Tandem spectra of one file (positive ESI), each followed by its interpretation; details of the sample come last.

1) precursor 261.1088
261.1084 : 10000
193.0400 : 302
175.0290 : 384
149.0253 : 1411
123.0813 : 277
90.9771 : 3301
Likely inorganic or metal-containing ion. This scan alone may not settle the call. (p = 0.78). Retention 3.6 min.

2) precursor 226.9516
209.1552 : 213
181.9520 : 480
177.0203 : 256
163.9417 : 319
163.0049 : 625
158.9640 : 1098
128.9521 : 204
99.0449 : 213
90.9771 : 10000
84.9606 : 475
Likely inorganic or metal-containing ion. (p = 0.80). Retention 3.6 min.

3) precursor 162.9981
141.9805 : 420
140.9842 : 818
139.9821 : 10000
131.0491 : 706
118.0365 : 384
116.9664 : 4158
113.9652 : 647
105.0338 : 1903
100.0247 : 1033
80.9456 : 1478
Likely inorganic or metal-containing ion. (p = 0.80). Retention 3.6 min.

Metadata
Source given for the study: drinking fountain
Acquired on: Q Exactive
Preparation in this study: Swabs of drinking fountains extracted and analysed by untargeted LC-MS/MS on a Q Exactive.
Material: drinking fountain swab
Setting: public drinking fountain
Dataset: Wide MS Course Human Habitat Group 5
